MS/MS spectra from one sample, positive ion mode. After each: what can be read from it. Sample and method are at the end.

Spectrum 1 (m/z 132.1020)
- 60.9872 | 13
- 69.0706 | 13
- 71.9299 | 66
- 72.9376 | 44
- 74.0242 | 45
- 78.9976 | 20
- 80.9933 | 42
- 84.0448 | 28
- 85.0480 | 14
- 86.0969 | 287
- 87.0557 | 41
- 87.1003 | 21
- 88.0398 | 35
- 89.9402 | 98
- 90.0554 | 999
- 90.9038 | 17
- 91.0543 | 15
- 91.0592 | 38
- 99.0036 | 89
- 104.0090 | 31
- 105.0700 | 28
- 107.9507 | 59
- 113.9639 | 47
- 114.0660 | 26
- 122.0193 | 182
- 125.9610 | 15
Likely formula C6H13NO2 ([M+H]+, ion C6H14NO2+). A better scan would help confirm this. tR 98 s.
Ranked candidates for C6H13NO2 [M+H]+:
  Leucine, CC(C)CC(N)C(=O)O, p=10%
  2-(propan-2-ylamino)propanoic acid, CC(C)NC(C)C(=O)O, p=3%
  something else, p=87%
Assigned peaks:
  90.0554 = C3H8NO2+ (C3H6 lost)
  86.0969 = C5H12N+ (CH2O2 lost)
  74.0242 = C2H4NO2+ (C4H10 lost)

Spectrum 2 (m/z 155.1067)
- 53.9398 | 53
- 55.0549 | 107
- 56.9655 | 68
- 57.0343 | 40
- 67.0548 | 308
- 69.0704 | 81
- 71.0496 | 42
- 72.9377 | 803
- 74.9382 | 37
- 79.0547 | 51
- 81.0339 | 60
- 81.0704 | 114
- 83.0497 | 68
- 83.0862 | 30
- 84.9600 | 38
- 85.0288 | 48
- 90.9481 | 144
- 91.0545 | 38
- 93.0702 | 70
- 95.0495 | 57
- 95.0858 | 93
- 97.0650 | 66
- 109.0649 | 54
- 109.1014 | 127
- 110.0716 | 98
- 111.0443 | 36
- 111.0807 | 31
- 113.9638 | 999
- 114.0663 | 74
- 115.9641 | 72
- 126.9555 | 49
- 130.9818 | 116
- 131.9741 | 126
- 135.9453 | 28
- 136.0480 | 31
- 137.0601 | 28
Likely formula C9H14O2 ([M+H]+, ion C9H15O2+). Much of the strong signal is not assigned to this ion. tR 93 s.

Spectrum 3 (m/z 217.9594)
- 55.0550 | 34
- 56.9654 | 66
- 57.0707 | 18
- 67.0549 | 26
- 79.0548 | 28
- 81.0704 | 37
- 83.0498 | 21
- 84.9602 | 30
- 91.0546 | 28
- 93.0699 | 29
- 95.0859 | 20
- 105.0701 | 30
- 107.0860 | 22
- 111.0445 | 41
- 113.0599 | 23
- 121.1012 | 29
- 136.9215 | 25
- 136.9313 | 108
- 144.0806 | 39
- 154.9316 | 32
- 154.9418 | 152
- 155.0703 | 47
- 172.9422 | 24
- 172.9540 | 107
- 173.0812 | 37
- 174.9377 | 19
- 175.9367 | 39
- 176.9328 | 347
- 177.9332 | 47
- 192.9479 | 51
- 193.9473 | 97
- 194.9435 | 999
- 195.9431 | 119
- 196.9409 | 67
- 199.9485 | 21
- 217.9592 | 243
Reads as inorganic or metal-containing ion. tR 98 s.

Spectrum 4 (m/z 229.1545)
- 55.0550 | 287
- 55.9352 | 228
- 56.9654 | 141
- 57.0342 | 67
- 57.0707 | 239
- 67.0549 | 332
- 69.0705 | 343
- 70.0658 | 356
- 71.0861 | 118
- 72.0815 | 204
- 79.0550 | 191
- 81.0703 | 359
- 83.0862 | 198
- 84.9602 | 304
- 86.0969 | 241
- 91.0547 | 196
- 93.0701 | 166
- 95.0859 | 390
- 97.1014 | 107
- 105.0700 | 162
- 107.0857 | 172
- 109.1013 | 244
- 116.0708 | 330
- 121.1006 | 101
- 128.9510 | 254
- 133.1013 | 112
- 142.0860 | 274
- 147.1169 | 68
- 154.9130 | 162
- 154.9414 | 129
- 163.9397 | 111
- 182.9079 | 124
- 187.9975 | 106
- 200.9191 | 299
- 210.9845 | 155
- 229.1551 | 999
Best ion formula, uncertain: C11H21N2O3+. A better scan would help confirm this. tR 97 s.
Assigned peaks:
  229.1551 = precursor
  142.0860 = C7H12NO2+ (C4H9NO lost)
  133.1013 = C10H13+ (CH8N2O3 lost)
  121.1006 = C9H13+ (C2H8N2O3 lost)
  116.0708 = C5H10NO2+ (C6H11NO lost)
  109.1013 = C8H13+ (C3H8N2O3 lost)
  107.0857 = C8H11+ (C3H10N2O3 lost)
  105.0700 = C8H9+ (C3H12N2O3 lost)
  97.1014 = C7H13+ (C4H8N2O3 lost)
  95.0859 = C7H11+ (C4H10N2O3 lost)
  93.0701 = C7H9+ (C4H12N2O3 lost)
  91.0547 = C7H7+ (C4H14N2O3 lost)
  86.0969 = C5H12N+ (C6H9NO3 lost)
  83.0862 = C6H11+ (C5H10N2O3 lost)
  81.0703 = C6H9+ (C5H12N2O3 lost)
  79.0550 = C6H7+ (C5H14N2O3 lost)
  72.0815 = C4H10N+ (C7H11NO3 lost)
  71.0861 = C5H11+ (C6H10N2O3 lost)
  70.0658 = C4H8N+ (C7H13NO3 lost)
  69.0705 = C5H9+ (C6H12N2O3 lost)
  67.0549 = C5H7+ (C6H14N2O3 lost)
  57.0707 = C4H9+ (C7H12N2O3 lost)
  57.0342 = C3H5O+ (C8H16N2O2 lost)
  55.0550 = C4H7+ (C7H14N2O3 lost)

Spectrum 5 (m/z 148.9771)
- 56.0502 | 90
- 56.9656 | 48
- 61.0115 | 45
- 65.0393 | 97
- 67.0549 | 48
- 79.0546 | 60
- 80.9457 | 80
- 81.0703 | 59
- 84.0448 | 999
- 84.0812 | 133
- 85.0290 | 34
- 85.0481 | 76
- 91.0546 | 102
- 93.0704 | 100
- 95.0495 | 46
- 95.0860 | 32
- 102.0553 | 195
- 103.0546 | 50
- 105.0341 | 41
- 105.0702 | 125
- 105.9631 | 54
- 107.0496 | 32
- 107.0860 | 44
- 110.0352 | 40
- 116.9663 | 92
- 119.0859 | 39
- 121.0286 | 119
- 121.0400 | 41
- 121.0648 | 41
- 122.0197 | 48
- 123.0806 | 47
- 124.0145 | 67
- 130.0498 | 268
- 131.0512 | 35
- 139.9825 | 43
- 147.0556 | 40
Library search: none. Formula: undetermined. tR 93 s.

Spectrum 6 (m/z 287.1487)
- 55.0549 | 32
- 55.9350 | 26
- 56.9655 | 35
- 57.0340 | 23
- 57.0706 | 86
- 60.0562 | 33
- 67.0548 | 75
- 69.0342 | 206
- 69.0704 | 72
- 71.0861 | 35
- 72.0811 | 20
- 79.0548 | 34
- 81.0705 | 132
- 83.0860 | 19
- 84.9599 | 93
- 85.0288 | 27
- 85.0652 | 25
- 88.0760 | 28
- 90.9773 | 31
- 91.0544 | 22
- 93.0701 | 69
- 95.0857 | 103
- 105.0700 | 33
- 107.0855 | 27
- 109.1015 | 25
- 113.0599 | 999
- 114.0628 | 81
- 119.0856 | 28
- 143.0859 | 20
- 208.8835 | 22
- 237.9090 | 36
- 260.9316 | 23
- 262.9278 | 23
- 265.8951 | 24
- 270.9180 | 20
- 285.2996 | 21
[M+H]+ of C14H22O6; best candidate, uncertain: C=C(C)C(=O)OCCOCCOCCOC(=O)C(=C)C. tR 99 s.
Ranked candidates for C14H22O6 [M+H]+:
  C=C(C)C(=O)OCCOCCOCCOC(=O)C(=C)C, p=70%
  something else, p=30%
Assigned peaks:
  113.0599 = C6H9O2+ (C8H14O4 lost)
  95.0857 = C7H11+ (C7H12O6 lost)
  93.0701 = C7H9+ (C7H14O6 lost)
  81.0705 = C6H9+
  69.0704 = C5H9+
  69.0342 = C4H5O+
  67.0548 = C5H7+
  57.0706 = C4H9+

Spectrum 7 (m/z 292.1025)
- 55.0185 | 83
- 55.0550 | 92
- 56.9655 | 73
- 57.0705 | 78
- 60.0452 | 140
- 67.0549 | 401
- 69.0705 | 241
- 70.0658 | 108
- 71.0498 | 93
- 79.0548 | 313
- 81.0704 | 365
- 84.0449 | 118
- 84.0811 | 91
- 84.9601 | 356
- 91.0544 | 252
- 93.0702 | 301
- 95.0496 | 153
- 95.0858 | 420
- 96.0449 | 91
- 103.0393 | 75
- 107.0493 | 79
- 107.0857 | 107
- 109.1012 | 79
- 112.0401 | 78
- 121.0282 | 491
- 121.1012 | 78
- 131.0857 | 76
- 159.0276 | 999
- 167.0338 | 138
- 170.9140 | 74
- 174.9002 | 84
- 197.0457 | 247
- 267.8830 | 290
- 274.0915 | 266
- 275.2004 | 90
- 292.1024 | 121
Likely formula C11H17NO8 ([M+H]+, ion C11H18NO8+). tR 95 s.
Ranked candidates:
  5-N-Acetyl-2-deoxy-2,3-didehydro-neuraminic acid, CC(=O)NC1C(O)C=C(C(=O)O)OC1C(O)C(O)CO as [M+H]+, p=47%
  N-acetylneuraminate, CC(=O)NC1C(O)CC(O)(C(=O)O)OC1C(O)C(O)CO as [M+H-H2O]+, p=9%
  CC(=O)NC1C2CC(O)(OC1C(O)C(O)CO)C(=O)O2 as [M+H]+, p=3%
  something else, p=41%
Assigned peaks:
  292.1024 = precursor
  197.0457 = C9H9O5+ (C2H9NO3 lost)
  167.0338 = C8H7O4+ (C3H11NO4 lost)
  131.0857 = C10H11+ (CH7NO8 lost)
  121.1012 = C9H13+ (C2H5NO8 lost)
  121.0282 = C7H5O2+ (C4H13NO6 lost)
  112.0401 = C5H6NO2+ (C6H12O6 lost)
  109.1012 = C8H13+ (C3H5NO8 lost)
  107.0857 = C8H11+ (C3H7NO8 lost)
  107.0493 = C7H7O+ (C4H11NO7 lost)
  103.0393 = C4H7O3+ (C7H11NO5 lost)
  96.0449 = C5H6NO+ (C6H12O7 lost)
  95.0858 = C7H11+ (C4H7NO8 lost)
  95.0496 = C6H7O+ (C5H11NO7 lost)
  93.0702 = C7H9+ (C4H9NO8 lost)
  91.0544 = C7H7+
  84.0811 = C5H10N+
  84.0449 = C4H6NO+
  81.0704 = C6H9+
  79.0548 = C6H7+
  71.0498 = C4H7O+
  70.0658 = C4H8N+
  69.0705 = C5H9+
  67.0549 = C5H7+
  60.0452 = C2H6NO+
  57.0705 = C4H9+
  55.0550 = C4H7+
  55.0185 = C3H3O+

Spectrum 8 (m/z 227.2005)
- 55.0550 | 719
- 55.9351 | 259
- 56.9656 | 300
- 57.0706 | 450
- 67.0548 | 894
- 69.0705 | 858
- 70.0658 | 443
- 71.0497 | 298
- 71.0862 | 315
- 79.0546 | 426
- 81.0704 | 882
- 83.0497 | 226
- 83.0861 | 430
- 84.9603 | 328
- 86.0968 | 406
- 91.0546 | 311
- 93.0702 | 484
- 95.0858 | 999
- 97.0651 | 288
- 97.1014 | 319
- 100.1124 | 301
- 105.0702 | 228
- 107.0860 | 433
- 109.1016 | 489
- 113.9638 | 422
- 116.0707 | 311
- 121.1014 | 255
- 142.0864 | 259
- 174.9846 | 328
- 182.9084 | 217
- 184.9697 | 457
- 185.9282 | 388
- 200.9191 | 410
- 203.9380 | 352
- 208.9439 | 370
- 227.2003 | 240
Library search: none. Formula: undetermined. Low-mass fragments fit 109.1016 C8H13+, 97.1014 C7H13+, 97.0651 C6H9O+, 95.0858 C7H11+, 83.0861 C6H11+, 83.0497 C5H7O+, 81.0704 C6H9+, 71.0862 C5H11+, 71.0497 C4H7O+, 69.0705 C5H9+, 67.0548 C5H7+, 57.0706 C4H9+, 55.0550 C4H7+. tR 95 s.

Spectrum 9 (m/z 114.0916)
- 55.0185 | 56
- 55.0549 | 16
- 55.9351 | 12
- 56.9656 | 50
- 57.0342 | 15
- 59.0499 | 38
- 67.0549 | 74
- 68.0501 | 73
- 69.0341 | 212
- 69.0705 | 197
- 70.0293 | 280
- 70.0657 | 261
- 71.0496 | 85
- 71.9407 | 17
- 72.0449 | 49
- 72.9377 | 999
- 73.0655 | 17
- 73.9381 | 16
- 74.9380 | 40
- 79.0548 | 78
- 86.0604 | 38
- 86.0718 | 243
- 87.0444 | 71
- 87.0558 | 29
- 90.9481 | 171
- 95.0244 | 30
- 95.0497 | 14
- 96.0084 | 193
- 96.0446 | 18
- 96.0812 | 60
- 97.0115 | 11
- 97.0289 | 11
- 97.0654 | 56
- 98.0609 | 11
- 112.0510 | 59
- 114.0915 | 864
Likely formula C6H11NO ([M+H]+, ion C6H12NO+). tR 99 s.

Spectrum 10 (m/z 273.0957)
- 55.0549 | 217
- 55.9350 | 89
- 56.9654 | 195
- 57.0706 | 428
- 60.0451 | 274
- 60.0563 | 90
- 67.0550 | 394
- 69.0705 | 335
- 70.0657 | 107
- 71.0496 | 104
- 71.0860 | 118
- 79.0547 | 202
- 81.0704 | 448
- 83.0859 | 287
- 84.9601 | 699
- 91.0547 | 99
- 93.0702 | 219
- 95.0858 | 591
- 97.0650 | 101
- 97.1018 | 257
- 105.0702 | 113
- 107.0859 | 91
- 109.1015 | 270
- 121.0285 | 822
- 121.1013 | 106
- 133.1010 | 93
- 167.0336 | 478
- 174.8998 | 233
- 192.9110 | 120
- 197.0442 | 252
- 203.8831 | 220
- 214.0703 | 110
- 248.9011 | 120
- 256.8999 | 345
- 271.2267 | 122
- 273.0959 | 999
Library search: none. Formula: undetermined. Neutral losses: C6H8O6 to 97.0650. Low-mass fragments fit 133.1010 C10H13+, 121.1013 C9H13+, 109.1015 C8H13+, 107.0859 C8H11+, 105.0702 C8H9+, 97.1018 C7H13+, 97.0650 C6H9O+, 95.0858 C7H11+, 93.0702 C7H9+, 91.0547 C7H7+, 83.0859 C6H11+, 81.0704 C6H9+, 79.0547 C6H7+, 71.0860 C5H11+, 71.0496 C4H7O+, 70.0657 C4H8N+, 69.0705 C5H9+, 67.0550 C5H7+, 60.0451 C2H6NO+, 57.0706 C4H9+, 55.0549 C4H7+. tR 94 s.

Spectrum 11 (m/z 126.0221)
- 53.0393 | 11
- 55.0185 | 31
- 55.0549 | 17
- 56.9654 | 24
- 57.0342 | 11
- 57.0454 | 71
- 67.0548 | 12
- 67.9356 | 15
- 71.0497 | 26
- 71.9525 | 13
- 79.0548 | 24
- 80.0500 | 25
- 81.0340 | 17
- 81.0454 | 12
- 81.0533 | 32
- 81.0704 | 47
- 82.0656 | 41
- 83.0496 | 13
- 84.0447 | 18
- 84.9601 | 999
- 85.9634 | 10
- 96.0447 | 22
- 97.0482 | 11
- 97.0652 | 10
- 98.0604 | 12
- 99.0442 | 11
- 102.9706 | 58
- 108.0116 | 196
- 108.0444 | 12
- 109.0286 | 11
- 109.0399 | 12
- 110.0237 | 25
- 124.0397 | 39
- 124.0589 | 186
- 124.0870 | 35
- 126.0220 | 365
The ion is C2H8NO3S+. Much of the strong signal is not assigned to this ion. tR 97 s.

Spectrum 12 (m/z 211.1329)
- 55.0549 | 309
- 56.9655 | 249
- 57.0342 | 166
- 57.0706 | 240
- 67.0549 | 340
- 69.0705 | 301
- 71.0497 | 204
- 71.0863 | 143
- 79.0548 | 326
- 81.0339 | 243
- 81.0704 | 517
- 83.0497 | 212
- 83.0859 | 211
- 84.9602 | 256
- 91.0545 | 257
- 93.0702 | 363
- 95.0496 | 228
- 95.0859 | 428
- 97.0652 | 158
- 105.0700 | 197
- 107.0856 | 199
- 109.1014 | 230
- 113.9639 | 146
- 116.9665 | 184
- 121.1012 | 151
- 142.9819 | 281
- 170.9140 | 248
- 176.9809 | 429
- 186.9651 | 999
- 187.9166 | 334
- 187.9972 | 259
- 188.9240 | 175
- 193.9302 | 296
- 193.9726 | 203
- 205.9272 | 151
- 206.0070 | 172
Best ion formula, uncertain: C12H19O3+. tR 94 s.
Assigned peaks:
  121.1012 = C9H13+ (C3H6O3 lost)
  109.1014 = C8H13+ (C4H6O3 lost)
  107.0856 = C8H11+ (C4H8O3 lost)
  105.0700 = C8H9+ (C4H10O3 lost)
  97.0652 = C6H9O+ (C6H10O2 lost)
  95.0859 = C7H11+ (C5H8O3 lost)
  95.0496 = C6H7O+ (C6H12O2 lost)
  93.0702 = C7H9+ (C5H10O3 lost)
  91.0545 = C7H7+ (C5H12O3 lost)
  83.0859 = C6H11+ (C6H8O3 lost)
  83.0497 = C5H7O+ (C7H12O2 lost)
  81.0704 = C6H9+ (C6H10O3 lost)
  81.0339 = C5H5O+ (C7H14O2 lost)
  79.0548 = C6H7+ (C6H12O3 lost)
  71.0863 = C5H11+ (C7H8O3 lost)
  71.0497 = C4H7O+ (C8H12O2 lost)
  69.0705 = C5H9+ (C7H10O3 lost)
  67.0549 = C5H7+ (C7H12O3 lost)
  57.0706 = C4H9+ (C8H10O3 lost)
  57.0342 = C3H5O+ (C9H14O2 lost)
  55.0549 = C4H7+ (C8H12O3 lost)

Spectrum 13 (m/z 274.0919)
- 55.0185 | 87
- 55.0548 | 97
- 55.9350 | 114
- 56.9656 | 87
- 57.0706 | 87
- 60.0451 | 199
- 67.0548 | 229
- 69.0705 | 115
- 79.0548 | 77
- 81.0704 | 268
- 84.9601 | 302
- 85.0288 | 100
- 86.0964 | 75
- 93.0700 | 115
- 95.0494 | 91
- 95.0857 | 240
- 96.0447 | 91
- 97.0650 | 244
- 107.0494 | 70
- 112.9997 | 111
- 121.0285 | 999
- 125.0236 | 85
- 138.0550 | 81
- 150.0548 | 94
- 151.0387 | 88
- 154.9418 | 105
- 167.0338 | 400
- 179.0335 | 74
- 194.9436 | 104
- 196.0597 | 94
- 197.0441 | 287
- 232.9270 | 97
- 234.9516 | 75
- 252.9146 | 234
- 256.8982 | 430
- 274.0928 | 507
Tentatively 5-N-Acetyl-2-deoxy-2,3-didehydro-neuraminic acid, CC(=O)NC1C(O)C=C(C(=O)O)OC1C(O)C(O)CO or a related isomer (C11H17NO8, [M+H-H2O]+). tR 94 s.
Ranked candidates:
  5-N-Acetyl-2-deoxy-2,3-didehydro-neuraminic acid, CC(=O)NC1C(O)C=C(C(=O)O)OC1C(O)C(O)CO as [M+H-H2O]+, p=41%
  N-acetylneuraminate, CC(=O)NC1C(O)CC(O)(C(=O)O)OC1C(O)C(O)CO as [M+H-2H2O]+, p=24%
  CC(=O)NC1C2CC(O)(OC1C(O)C(O)CO)C(=O)O2 as [M+H-H2O]+, p=7%
  something else, p=28%
Assigned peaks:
  274.0928 = precursor
  197.0441 = C9H9O5+ (C2H7NO2 lost)
  179.0335 = C9H7O4+ (C2H9NO3 lost)
  167.0338 = C8H7O4+ (C3H9NO3 lost)
  151.0387 = C8H7O3+ (C3H9NO4 lost)
  150.0548 = C8H8NO2+ (C3H8O5 lost)
  138.0550 = C7H8NO2+ (C4H8O5 lost)
  125.0236 = C6H5O3+ (C5H11NO4 lost)
  121.0285 = C7H5O2+ (C4H11NO5 lost)
  107.0494 = C7H7O+ (C4H9NO6 lost)
  97.0650 = C6H9O+ (C5H7NO6 lost)
  96.0447 = C5H6NO+ (C6H10O6 lost)
  95.0857 = C7H11+ (C4H5NO7 lost)
  95.0494 = C6H7O+ (C5H9NO6 lost)
  93.0700 = C7H9+ (C4H7NO7 lost)
  86.0964 = C5H12N+ (C6H4O7 lost)
  85.0288 = C4H5O2+ (C7H11NO5 lost)
  81.0704 = C6H9+ (C5H7NO7 lost)
  79.0548 = C6H7+ (C5H9NO7 lost)
  69.0705 = C5H9+
  67.0548 = C5H7+
  60.0451 = C2H6NO+
  57.0706 = C4H9+
  55.0548 = C4H7+
  55.0185 = C3H3O+

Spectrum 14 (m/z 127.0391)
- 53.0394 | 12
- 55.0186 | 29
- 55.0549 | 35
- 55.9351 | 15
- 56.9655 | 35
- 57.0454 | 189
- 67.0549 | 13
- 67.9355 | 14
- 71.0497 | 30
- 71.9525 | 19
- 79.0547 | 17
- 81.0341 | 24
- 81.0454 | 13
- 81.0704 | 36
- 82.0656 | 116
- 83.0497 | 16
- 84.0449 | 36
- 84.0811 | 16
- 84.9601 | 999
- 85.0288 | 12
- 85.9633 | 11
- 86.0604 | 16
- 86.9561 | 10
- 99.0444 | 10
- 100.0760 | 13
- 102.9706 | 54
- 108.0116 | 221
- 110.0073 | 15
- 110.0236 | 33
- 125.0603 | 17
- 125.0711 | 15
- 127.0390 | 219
Best ion formula, uncertain: C6H7O3+. The call may need more than this one scan. Much of the strong signal is not assigned to this ion. tR 97 s.

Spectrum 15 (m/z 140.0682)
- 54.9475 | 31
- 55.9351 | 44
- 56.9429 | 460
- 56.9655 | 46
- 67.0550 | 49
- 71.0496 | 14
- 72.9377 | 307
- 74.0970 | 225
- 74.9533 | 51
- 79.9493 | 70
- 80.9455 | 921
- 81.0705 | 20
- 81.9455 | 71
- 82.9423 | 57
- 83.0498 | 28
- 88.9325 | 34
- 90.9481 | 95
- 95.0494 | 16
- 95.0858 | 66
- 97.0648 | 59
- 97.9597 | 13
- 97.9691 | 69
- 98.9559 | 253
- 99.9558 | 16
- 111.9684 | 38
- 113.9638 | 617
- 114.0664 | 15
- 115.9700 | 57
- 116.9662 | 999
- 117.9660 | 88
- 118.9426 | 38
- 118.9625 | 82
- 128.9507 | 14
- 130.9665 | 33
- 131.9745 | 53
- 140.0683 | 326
Reads as inorganic or metal-containing ion. tR 98 s.

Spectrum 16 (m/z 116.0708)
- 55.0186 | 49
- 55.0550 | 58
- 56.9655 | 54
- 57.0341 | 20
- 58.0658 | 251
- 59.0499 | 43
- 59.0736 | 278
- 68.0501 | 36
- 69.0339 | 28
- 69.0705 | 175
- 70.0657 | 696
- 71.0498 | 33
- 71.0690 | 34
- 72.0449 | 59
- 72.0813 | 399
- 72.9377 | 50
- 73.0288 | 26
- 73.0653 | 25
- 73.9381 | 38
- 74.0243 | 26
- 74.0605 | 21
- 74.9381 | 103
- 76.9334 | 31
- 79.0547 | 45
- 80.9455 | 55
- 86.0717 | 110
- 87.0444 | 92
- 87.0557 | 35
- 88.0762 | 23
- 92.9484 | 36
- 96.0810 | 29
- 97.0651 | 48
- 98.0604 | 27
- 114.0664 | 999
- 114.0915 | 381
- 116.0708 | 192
The ion is C5H10NO2+. tR 94 s.

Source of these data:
Mass spectrometer: Q Exactive
Preparation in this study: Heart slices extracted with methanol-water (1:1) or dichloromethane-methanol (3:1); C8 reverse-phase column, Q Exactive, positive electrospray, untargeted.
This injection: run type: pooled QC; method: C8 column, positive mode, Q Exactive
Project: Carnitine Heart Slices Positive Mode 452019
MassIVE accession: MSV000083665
